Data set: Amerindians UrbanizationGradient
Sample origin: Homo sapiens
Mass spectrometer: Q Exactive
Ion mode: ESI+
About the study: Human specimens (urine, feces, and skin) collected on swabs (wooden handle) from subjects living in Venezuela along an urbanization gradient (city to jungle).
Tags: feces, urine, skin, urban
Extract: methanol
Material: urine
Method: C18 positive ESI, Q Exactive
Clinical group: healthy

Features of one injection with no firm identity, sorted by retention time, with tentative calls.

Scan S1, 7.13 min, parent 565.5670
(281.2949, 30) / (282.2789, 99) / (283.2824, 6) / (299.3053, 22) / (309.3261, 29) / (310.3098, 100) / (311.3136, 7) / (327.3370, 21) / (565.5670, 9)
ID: [M+H]+ of C36H72N2O2; probably N-[2-(hexadecanoylamino)ethyl]octadecanamide, CCCCCCCCCCCCCCCCCC(=O)NCCNC(=O)CCCCCCCCCCCCCCC or a near isomer. (p = 0.73).
Fragment ions: 565.5670: C36H73N2O2+ precursor; 327.3370: C20H43N2O+; 310.3098: C20H40NO+; 309.3261: C20H41N2+; 299.3053: C18H39N2O+; 282.2789: C18H36NO+; 281.2949: C18H37N2+
Chance of each structure for C36H72N2O2 [M+H]+: 0.73 N-[2-(hexadecanoylamino)ethyl]octadecanamide, CCCCCCCCCCCCCCCCCC(=O)NCCNC(=O)CCCCCCCCCCCCCCC; 0.27 something else

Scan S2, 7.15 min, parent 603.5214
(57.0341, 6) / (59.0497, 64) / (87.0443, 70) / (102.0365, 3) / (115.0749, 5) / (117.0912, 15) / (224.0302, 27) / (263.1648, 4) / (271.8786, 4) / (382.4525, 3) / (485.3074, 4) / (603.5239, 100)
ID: [M+K]+ of C36H72N2O2; a weak lead is N-[2-(hexadecanoylamino)ethyl]octadecanamide, CCCCCCCCCCCCCCCCCC(=O)NCCNC(=O)CCCCCCCCCCCCCCC or something close to it. Another ion of the same compound would help confirm this. (p = 0.57).
Fragment ions: 603.5239: C36H72KN2O2+ precursor; 117.0912: C6H13O2+; 115.0749: C6H11O2+; 87.0443: C4H7O2+; 59.0497: C3H7O+; 57.0341: C3H5O+

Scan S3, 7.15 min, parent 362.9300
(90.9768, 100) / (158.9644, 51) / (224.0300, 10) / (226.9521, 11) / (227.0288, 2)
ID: Probably not a sample metabolite as such: salt cluster ion, C2H9O10SNa6+. (p = 0.97)

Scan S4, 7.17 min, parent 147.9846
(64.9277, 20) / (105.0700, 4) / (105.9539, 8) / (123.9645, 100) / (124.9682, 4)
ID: Likely inorganic or metal-containing ion. (p = 0.80)

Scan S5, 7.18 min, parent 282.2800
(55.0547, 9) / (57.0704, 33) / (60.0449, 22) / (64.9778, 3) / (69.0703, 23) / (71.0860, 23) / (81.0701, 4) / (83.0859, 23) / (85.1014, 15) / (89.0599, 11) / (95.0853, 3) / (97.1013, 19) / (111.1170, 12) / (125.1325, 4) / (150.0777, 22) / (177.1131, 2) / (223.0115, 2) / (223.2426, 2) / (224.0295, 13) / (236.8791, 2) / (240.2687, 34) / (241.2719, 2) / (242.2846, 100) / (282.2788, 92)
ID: Best ion formula, uncertain: C18H36NO+. Possibly formed in the source. (p = 0.61).
Fragment ions: 282.2788: C18H36NO+ precursor; 240.2687: C16H34N+ (C2H2O lost); 125.1325: C9H17+; 111.1170: C8H15+; 97.1013: C7H13+; 85.1014: C6H13+; 83.0859: C6H11+; 81.0701: C6H9+; 71.0860: C5H11+; 69.0703: C5H9+; 60.0449: C2H6NO+; 57.0704: C4H9+; 55.0547: C4H7+

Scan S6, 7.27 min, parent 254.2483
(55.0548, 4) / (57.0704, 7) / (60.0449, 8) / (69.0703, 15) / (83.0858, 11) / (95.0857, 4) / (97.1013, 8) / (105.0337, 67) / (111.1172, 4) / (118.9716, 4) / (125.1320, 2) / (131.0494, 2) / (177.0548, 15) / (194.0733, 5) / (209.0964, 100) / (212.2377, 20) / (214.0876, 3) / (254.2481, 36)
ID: Ion formula C16H32NO+; adduct and structure open. A better scan would help confirm this.

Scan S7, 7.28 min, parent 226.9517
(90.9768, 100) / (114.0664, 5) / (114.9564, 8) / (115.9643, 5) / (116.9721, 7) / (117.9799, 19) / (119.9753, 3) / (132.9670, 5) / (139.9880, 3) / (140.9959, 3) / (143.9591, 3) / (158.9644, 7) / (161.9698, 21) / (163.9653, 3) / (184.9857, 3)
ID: Likely inorganic or metal-containing ion. (p = 0.80)

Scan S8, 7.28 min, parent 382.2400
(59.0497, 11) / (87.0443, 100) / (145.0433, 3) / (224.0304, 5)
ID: Small ions: 87.0443 C4H7O2+, 59.0497 C3H7O+. Tentative formulas, best first: C21H36NO3S+, score 0.27. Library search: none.

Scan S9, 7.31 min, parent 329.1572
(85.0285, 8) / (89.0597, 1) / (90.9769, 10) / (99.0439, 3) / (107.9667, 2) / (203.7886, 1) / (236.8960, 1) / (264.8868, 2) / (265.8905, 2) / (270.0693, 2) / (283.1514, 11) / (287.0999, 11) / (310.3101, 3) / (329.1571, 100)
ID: Best ion formula, uncertain: C14H26NaO7+. Another ion of the same compound would help confirm this.

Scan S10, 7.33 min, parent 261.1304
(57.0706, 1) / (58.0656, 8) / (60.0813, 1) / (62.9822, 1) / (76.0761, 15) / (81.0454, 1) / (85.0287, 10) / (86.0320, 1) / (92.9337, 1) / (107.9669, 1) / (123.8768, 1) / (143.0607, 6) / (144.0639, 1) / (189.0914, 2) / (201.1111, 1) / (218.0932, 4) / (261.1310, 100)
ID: Best ion formula, uncertain: C10H22NaO6+. Another ion of the same compound would help confirm this.

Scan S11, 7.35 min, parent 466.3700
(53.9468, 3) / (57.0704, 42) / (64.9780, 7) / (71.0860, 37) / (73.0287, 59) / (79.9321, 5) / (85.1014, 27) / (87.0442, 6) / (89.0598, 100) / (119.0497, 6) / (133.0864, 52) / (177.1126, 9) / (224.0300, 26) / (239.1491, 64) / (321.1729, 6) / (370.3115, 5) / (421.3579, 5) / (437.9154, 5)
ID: Small ions: 133.0864 C6H13O3+, 89.0598 C4H9O2+, 87.0442 C4H7O2+, 85.1014 C6H13+, 73.0287 C3H5O2+, 71.0860 C5H11+, 57.0704 C4H9+. Formula: undetermined. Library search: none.

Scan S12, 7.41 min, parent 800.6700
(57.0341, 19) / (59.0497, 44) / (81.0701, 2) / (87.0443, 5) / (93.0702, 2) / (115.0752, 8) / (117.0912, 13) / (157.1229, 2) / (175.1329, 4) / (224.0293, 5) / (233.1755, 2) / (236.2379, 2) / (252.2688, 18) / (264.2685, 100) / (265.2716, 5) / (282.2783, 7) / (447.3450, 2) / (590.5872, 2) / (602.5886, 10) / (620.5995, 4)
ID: Small ions: 117.0912 C6H13O2+, 87.0443 C4H7O2+, 59.0497 C3H7O+, 57.0341 C3H5O+. Formula: undetermined. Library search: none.

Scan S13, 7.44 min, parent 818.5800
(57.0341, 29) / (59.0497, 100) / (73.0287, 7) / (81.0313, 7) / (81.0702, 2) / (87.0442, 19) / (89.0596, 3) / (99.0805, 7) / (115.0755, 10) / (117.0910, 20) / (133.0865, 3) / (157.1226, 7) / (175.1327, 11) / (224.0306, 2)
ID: Small ions: 157.1226 C9H17O2+, 117.0910 C6H13O2+, 115.0755 C6H11O2+, 99.0805 C6H11O+, 87.0442 C4H7O2+, 73.0287 C3H5O2+, 59.0497 C3H7O+, 57.0341 C3H5O+. Formula: undetermined. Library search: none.

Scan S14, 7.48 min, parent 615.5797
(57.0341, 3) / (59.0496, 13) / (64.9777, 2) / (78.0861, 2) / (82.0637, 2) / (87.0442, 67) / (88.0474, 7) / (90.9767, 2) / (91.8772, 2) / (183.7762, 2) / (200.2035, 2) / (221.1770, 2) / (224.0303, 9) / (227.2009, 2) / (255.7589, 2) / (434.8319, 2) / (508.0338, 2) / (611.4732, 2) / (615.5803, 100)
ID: Likely inorganic or metal-containing ion. A better scan would help confirm this. (p = 0.78)

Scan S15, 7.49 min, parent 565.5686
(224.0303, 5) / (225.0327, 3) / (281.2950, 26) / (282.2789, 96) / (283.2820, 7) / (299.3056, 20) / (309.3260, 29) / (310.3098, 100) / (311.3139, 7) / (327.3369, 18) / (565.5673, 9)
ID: [M+H]+ of C36H72N2O2; probably N-[2-(hexadecanoylamino)ethyl]octadecanamide, CCCCCCCCCCCCCCCCCC(=O)NCCNC(=O)CCCCCCCCCCCCCCC or a near isomer. (p = 0.73).
Fragment ions: 565.5673: C36H73N2O2+ precursor; 327.3369: C20H43N2O+; 310.3098: C20H40NO+; 309.3260: C20H41N2+; 299.3056: C18H39N2O+; 282.2789: C18H36NO+; 281.2950: C18H37N2+
Chance of each structure for C36H72N2O2 [M+H]+: 0.73 N-[2-(hexadecanoylamino)ethyl]octadecanamide, CCCCCCCCCCCCCCCCCC(=O)NCCNC(=O)CCCCCCCCCCCCCCC; 0.27 something else

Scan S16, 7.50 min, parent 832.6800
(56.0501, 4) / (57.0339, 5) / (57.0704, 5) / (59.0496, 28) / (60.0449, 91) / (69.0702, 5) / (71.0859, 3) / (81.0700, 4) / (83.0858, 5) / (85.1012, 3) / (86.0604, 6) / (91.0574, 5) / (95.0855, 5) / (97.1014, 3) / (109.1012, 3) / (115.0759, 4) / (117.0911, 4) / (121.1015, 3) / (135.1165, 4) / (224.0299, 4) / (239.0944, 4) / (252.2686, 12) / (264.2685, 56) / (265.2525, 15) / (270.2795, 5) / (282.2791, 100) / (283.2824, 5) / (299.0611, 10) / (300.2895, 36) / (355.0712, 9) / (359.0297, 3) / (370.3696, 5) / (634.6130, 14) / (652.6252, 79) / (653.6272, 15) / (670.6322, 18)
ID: Small ions: 86.0604 C4H8NO+, 60.0449 C2H6NO+, 59.0496 C3H7O+, 57.0704 C4H9+, 57.0339 C3H5O+. Formula: undetermined. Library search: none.
